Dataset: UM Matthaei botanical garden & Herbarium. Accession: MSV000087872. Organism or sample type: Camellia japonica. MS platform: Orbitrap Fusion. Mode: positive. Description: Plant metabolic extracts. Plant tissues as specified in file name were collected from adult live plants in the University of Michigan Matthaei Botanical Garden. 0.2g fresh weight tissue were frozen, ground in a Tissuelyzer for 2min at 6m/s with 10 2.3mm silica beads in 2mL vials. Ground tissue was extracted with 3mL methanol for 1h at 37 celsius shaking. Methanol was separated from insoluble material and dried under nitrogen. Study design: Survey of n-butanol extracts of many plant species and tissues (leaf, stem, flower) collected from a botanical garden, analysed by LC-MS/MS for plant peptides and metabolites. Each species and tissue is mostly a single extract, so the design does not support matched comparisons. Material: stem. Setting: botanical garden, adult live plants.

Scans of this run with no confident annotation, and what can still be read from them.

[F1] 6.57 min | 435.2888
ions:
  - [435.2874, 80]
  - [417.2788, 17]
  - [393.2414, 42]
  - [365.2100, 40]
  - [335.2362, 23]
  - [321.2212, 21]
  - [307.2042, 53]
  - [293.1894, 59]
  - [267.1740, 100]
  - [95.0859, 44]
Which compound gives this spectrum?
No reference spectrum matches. Tentative formulas, best first: C21H43N2O5S+, score 0.31. Losses from the precursor: H2O to 417.2788, C3H6 to 393.2414. Fragments with one fitting formula: 95.0859 C7H11+.

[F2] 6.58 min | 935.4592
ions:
  - [935.4601, 53, "C46H72NaO18+ precursor"]
  - [675.5641, 3]
  - [493.1154, 100]
  - [343.0618, 19, "C21H11O5+"]
  - [299.0738, 9, "C11H16NaO8+"]
  - [292.9398, 3]
  - [281.0620, 5, "C11H14NaO7+"]
  - [215.9285, 3]
  - [185.0409, 3]
  - [175.8765, 3]
Best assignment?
Ion formula probably C46H72NaO18+. Estimated probability 0.73.

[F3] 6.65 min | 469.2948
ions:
  - [451.2839, 68, "C29H39O4+"]
  - [433.2718, 100]
  - [423.2885, 15, "C28H39O3+"]
  - [415.2624, 19, "C29H35O2+"]
  - [337.4024, 17]
  - [231.1375, 23, "C15H19O2+"]
  - [221.1531, 20, "C14H21O2+"]
  - [217.1223, 17, "C14H17O2+"]
  - [161.0960, 17, "C11H13O+"]
  - [107.0854, 12, "C8H11+"]
What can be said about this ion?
Ion formula C29H41O5+; adduct and structure open. Estimated probability 0.97.

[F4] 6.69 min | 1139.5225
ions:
  - [1139.5217, 100, "C54H84NaO24+ precursor"]
  - [697.1780, 86, "C25H38NaO21+"]
  - [385.0732, 13, "C14H18NaO11+"]
  - [341.0833, 5, "C13H18NaO9+"]
  - [335.0939, 93, "C11H20NaO10+"]
  - [323.0737, 2]
  - [311.0744, 4, "C12H16NaO8+"]
Identity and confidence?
Tentatively CC(=O)OC1C(CO)OC(OC2C(OC3CCC4(C)C(CCC5(C)C4CC=C4C6CC(C)(C)CCC6(O)C(=O)CC45C)C3(C)C)OC(C(=O)O)C(O)C2OC2OC(CO)C(O)C(O)C2OC2OCC(O)C(O)C2O)C(O)C1O or a related isomer (C54H84O24, [M+Na]+). Estimated probability 0.50.
Chance of each structure for C54H84O24 [M+Na]+: CC(=O)OC1C(CO)OC(OC2C(OC3CCC4(C)C(CCC5(C)C4CC=C4C6CC(C)(C)CCC6(O)C(=O)CC45C)C3(C)C)OC(C(=O)O)C(O)C2OC2OC(CO)C(O)C(O)C2OC2OCC(O)C(O)C2O)C(O)C1O: 10% | other: 90%

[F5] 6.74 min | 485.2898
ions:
  - [485.2875, 20, "C29H41O6+ precursor"]
  - [467.2781, 100, "C29H39O5+"]
  - [449.2657, 32]
  - [439.2840, 13, "C28H39O4+"]
  - [431.2581, 10, "C29H35O3+"]
  - [421.2721, 7, "C28H37O3+"]
  - [403.2621, 8, "C28H35O2+"]
  - [337.4108, 7]
  - [177.0906, 8, "C11H13O2+"]
  - [95.0856, 24, "C7H11+"]
Best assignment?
C29H41O6+; most likely C29H40O6 as [M+H]+. No structure assigned. Estimated probability 0.72.

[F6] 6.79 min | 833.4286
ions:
  - [833.4243, 14, "C42H66NaO15+ precursor"]
  - [745.6872, 3]
  - [745.5718, 4]
  - [678.0457, 3]
  - [525.3539, 10, "C31H50NaO5+"]
  - [457.8468, 3]
  - [337.4004, 5]
  - [331.0625, 100, "C11H16NaO10+"]
  - [272.0677, 3]
  - [173.0418, 22, "C5H10NaO5+"]
Annotation?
Ion formula probably C42H66NaO15+. Estimated probability 0.81.

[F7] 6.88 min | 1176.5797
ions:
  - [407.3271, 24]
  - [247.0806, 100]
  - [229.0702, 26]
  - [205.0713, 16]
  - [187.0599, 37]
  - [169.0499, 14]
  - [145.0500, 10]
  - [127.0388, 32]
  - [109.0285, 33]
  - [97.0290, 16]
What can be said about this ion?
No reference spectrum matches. No formula scored well. Fragments with one fitting formula: 109.0285 C6H5O2+, 97.0290 C5H5O2+.

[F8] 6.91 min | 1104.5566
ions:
  - [763.4242, 35, "C41H63O13+"]
  - [601.3727, 27]
  - [425.3402, 100, "C29H45O2+"]
  - [407.3298, 75, "C29H43O+"]
  - [163.0597, 47, "C6H11O5+"]
  - [145.0492, 22, "C6H9O4+"]
  - [141.0180, 14, "C6H5O4+"]
  - [127.0390, 13, "C6H7O3+"]
  - [91.0392, 9, "C3H7O3+"]
  - [85.0287, 11, "C4H5O2+"]
What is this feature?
Tentatively CC1(C)CCC2=C(C1)C1=CCC3C4(C)CCC(OC5OC(C(=O)O)C(O)C(OC6OC(CO)C(O)C(O)C6OC6OC(CO)C(O)C(O)C6O)C5OC5OC(CO)C(O)C(O)C5O)C(C)(C)C4CCC3(C)C1(C)CC2=O or a related isomer (C53H82O23, [M+NH4]+). Class: Prenol lipids. Estimated probability 0.50.
Chance of each structure for C53H82O23 [M+NH4]+: CC1(C)CCC2=C(C1)C1=CCC3C4(C)CCC(OC5OC(C(=O)O)C(O)C(OC6OC(CO)C(O)C(O)C6OC6OC(CO)C(O)C(O)C6O)C5OC5OC(CO)C(O)C(O)C5O)C(C)(C)C4CCC3(C)C1(C)CC2=O: 21% | other: 79%

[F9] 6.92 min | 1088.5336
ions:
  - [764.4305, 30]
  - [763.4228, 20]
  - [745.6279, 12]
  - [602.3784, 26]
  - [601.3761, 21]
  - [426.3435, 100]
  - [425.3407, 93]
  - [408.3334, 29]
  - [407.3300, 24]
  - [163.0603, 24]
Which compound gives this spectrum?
Ion formula probably C53H83O23+. The selected precursor is its M+1 isotope peak.

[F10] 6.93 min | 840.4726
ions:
  - [515.3749, 18, "C32H51O5+"]
  - [497.3607, 56, "C32H49O4+"]
  - [455.3505, 16, "C30H47O3+"]
  - [437.3408, 100, "C30H45O2+"]
  - [425.3421, 15, "C29H45O2+"]
  - [419.3321, 11, "C30H43O+"]
  - [235.1680, 9]
  - [215.1789, 8, "C16H23+"]
  - [203.1429, 22, "C14H19O+"]
  - [189.1635, 49, "C14H21+"]
Identity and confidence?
C43H70NO15+; most likely C43H66O15 as [M+NH4]+. No structure assigned. Estimated probability 0.82.

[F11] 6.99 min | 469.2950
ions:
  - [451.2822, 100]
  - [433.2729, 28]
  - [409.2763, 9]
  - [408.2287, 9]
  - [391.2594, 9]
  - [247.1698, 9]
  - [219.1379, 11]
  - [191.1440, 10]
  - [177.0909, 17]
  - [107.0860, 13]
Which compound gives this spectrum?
Ion formula C29H41O5+; adduct and structure open.

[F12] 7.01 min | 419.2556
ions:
  - [265.2520, 17, "C18H33O+"]
  - [247.2414, 11, "C18H31+"]
  - [155.0101, 100, "C3H8O5P+"]
  - [135.1167, 12, "C10H15+"]
  - [121.1015, 9, "C9H13+"]
  - [109.1013, 9, "C8H13+"]
  - [98.9847, 18, "H4O4P+"]
  - [97.1013, 11, "C7H13+"]
  - [95.0859, 14, "C7H11+"]
  - [83.0860, 9, "C6H11+"]
Identity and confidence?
Ion formula C21H40O6P+; adduct and structure open. Estimated probability 0.95.

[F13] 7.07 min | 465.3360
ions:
  - [465.3361, 68, "C31H45O3+ precursor"]
  - [405.3148, 31, "C29H41O+"]
  - [387.3049, 7, "C29H39+"]
  - [371.2557, 14]
  - [217.1584, 7, "C15H21O+"]
  - [203.1423, 24, "C14H19O+"]
  - [201.1641, 9, "C15H21+"]
  - [187.1486, 8, "C14H19+"]
  - [135.1169, 7, "C10H15+"]
  - [95.0857, 100, "C7H11+"]
Identity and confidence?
Ion formula probably C31H45O3+. Estimated probability 0.81.

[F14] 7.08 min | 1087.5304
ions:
  - [425.3403, 100, "C29H45O2+"]
  - [407.3297, 34, "C29H43O+"]
  - [217.1581, 34, "C15H21O+"]
  - [205.1584, 5, "C14H21O+"]
  - [203.1424, 16, "C14H19O+"]
  - [189.1636, 5, "C14H21+"]
  - [163.0596, 10, "C6H11O5+"]
  - [145.0495, 6, "C6H9O4+"]
  - [141.0183, 7, "C6H5O4+"]
  - [127.0389, 4]
What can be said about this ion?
Tentatively CC1(C)CCC2=C(C1)C1=CCC3C4(C)CCC(OC5OC(C(=O)O)C(O)C(OC6OC(CO)C(O)C(O)C6OC6OC(CO)C(O)C(O)C6O)C5OC5OC(CO)C(O)C(O)C5O)C(C)(C)C4CCC3(C)C1(C)CC2=O or a related isomer (C53H82O23, [M+H]+). Estimated probability 0.52.
Chance of each structure: CC1(C)CCC2=C(C1)C1=CCC3C4(C)CCC(OC5OC(C(=O)O)C(O)C(OC6OC(CO)C(O)C(O)C6OC6OC(CO)C(O)C(O)C6O)C5OC5OC(CO)C(O)C(O)C5O)C(C)(C)C4CCC3(C)C1(C)CC2=O as [M+H]+: 21% | Camellidin II, CC1(C)CCC2C(=O)CC3(C)C(=CCC4C5(C)CCC(OC6OC(C(=O)O)C(O)C(OC7OC(CO)C(O)C(O)C7OC7OC(CO)C(O)C(O)C7O)C6OC6OC(CO)C(O)C(O)C6O)C(C)(C)C5CCC43C)C2(O)C1 as [M+H-H2O]+: 7% | Camellioside a, CC1(C)CCC2(O)C(=O)CC3(C)C(=CCC4C5(C)CCC(OC6OC(C(=O)O)C(O)C(OC7OC(CO)C(O)C(O)C7OC7OC(CO)C(O)C(O)C7O)C6OC6OC(CO)C(O)C(O)C6O)C(C)(C)C5CCC43C)C2C1 as [M+H-H2O]+: 3% | other: 69%

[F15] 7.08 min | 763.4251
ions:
  - [425.3407, 78, "C29H45O2+"]
  - [407.3300, 85, "C29H43O+"]
  - [389.3192, 15, "C29H41+"]
  - [217.1581, 100, "C15H21O+"]
  - [205.1953, 12, "C15H25+"]
  - [203.1791, 22, "C15H23+"]
  - [203.1426, 68, "C14H19O+"]
  - [191.1787, 21, "C14H23+"]
  - [175.1480, 18, "C13H19+"]
  - [141.0180, 21, "C6H5O4+"]
What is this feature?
Ion formula probably C41H63O13+. Estimated probability 0.87.

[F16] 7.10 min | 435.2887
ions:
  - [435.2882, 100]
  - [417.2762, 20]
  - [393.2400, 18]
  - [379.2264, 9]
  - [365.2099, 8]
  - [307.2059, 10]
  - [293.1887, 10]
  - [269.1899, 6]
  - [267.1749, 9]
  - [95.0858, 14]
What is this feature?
Ion formula probably C29H39O3+. This ion alone may not settle the call.

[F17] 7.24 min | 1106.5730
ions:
  - [409.3453, 33, "C29H45O+"]
  - [391.3342, 12]
  - [339.0914, 17, "C12H19O11+"]
  - [163.0597, 100, "C6H11O5+"]
  - [159.0284, 13, "C6H7O5+"]
  - [145.0492, 45, "C6H9O4+"]
  - [141.0179, 27, "C6H5O4+"]
  - [127.0387, 27, "C6H7O3+"]
  - [91.0393, 17, "C3H7O3+"]
  - [85.0288, 21, "C4H5O2+"]
Identity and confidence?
Tentatively Stipuleanoside r2, CC1(C)CCC2(C(=O)OC3OC(CO)C(O)C(O)C3O)CCC3(C)C(=CCC4C5(C)CCC(OC6OC(C(=O)O)C(OC7OC(CO)C(O)C7O)C(OC7OC(CO)C(O)C(O)C7O)C6O)C(C)(C)C5CCC43C)C2C1 or a related isomer (C53H84O23, [M+NH4]+). Estimated probability 0.53.
Chance of each structure for C53H84O23 [M+NH4]+: Pseudo-ginsenoside-RI3, CC1(C)CCC2(C(=O)OC3OCC(O)C(O)C3O)CCC3(C)C(=CCC4C5(C)CCC(OC6OC(COC7OC(C(=O)O)C(O)C(O)C7OC7OC(CO)C(O)C(O)C7O)C(O)C(O)C6O)C(C)(C)C5CCC43C)C2C1: 7% | Stipuleanoside r2, CC1(C)CCC2(C(=O)OC3OC(CO)C(O)C(O)C3O)CCC3(C)C(=CCC4C5(C)CCC(OC6OC(C(=O)O)C(OC7OC(CO)C(O)C7O)C(OC7OC(CO)C(O)C(O)C7O)C6O)C(C)(C)C5CCC43C)C2C1: 3% | other: 90%

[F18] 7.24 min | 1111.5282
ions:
  - [1111.5261, 82, "C53H84NaO23+ precursor"]
  - [745.5867, 3]
  - [685.1775, 100, "C24H38NaO21+"]
  - [523.1280, 2]
  - [365.1046, 99, "C12H22NaO11+"]
  - [343.0632, 5, "C12H16NaO10+"]
  - [299.0739, 3]
What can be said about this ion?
Ion formula probably C53H84NaO23+. Estimated probability 0.54.
Chance of each structure for C53H84O23 [M+Na]+: Kalopanax-Saponin F, CC1(C)CCC2(C(=O)OC3OC(CO)C(O)C(O)C3O)CCC3(C)C(=CCC4C5(C)CCC(OC6OC(C(=O)O)C(O)C(OC7OC(CO)C(O)C(O)C7O)C6OC6OCC(O)C(O)C6O)C(C)(C)C5CCC43C)C2C1: 6% | Stipuleanoside r2, CC1(C)CCC2(C(=O)OC3OC(CO)C(O)C(O)C3O)CCC3(C)C(=CCC4C5(C)CCC(OC6OC(C(=O)O)C(OC7OC(CO)C(O)C7O)C(OC7OC(CO)C(O)C(O)C7O)C6O)C(C)(C)C5CCC43C)C2C1: 5% | CC1(C)CCC2(C(=O)OC3OC(CO)C(O)C(O)C3O)CCC3(C)C(=CCC4C5(C)CCC(OC6OC(C(=O)O)C(O)C(OC7OCC(O)C(O)C7O)C6OC6OC(CO)C(O)C(O)C6O)C(C)(C)C5CCC43C)C2C1: 4% | other: 85%

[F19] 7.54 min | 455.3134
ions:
  - [437.3034, 100, "C29H41O3+"]
  - [419.2922, 26]
  - [409.3106, 15, "C28H41O2+"]
  - [367.2250, 14]
  - [313.2161, 19, "C21H29O2+"]
  - [295.2050, 19, "C21H27O+"]
  - [233.1529, 13, "C15H21O2+"]
  - [219.1380, 13, "C14H19O2+"]
  - [201.1266, 13]
  - [95.0856, 35, "C7H11+"]
Identity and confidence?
Ion formula probably C29H43O4+. This scan alone may not settle the call. Estimated probability 0.67.

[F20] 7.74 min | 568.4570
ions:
  - [568.4563, 56, "C33H62NO6+ precursor"]
  - [368.3516, 100, "C23H46NO2+"]
  - [338.2597, 7]
  - [311.2937, 15, "C20H39O2+"]
  - [185.1322, 5, "C14H17+"]
  - [145.1010, 8, "C11H13+"]
  - [133.1010, 6, "C10H13+"]
  - [123.1167, 24, "C9H15+"]
  - [119.0855, 8, "C9H11+"]
  - [81.0703, 6, "C6H9+"]
Best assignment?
C33H62NO6+; most likely C33H61NO6 as [M+H]+. No structure assigned. Class: Fatty Acyls. This scan alone may not settle the call. Estimated probability 0.91.
Chance of each structure for C33H61NO6 [M+H]+: CCCCCCCCCCCCCCCCCC(=O)OCCN1C(C)(C)CC(OC(=O)CCC(=O)O)CC1(C)C (in silico): 20% | other: 80%
